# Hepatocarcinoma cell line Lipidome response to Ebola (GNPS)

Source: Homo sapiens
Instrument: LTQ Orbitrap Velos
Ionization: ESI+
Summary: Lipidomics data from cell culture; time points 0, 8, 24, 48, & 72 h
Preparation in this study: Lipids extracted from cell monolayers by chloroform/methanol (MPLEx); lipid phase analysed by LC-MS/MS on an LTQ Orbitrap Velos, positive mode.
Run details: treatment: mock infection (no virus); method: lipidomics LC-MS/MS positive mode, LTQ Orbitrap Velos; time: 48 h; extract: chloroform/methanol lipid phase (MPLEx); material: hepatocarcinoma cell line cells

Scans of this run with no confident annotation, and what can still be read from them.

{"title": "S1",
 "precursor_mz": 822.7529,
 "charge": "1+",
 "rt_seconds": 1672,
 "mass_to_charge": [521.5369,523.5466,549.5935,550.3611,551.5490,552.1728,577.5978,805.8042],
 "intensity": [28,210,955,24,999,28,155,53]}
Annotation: Composition C51H100NO6+; not identified further. A better scan would help confirm this.

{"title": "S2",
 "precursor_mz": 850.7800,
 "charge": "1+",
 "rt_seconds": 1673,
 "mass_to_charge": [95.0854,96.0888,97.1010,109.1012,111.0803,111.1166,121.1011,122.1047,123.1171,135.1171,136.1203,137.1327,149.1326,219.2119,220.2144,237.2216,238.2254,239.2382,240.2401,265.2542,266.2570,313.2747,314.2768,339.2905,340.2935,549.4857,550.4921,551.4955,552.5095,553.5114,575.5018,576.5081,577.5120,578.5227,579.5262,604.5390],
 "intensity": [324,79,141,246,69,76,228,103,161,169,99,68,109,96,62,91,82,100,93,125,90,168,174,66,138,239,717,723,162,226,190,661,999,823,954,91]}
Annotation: Best ion formula, uncertain: C53H102NO6+. What was isolated is the M+2 isotope of that ion.

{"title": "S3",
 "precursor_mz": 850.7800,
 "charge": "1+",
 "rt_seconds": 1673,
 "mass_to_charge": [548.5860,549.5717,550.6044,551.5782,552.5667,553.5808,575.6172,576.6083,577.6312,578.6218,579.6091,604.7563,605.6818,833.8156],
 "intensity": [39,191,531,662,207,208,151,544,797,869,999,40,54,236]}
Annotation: Best ion formula, uncertain: C53H102NO6+. What was isolated is the M+2 isotope of that ion.
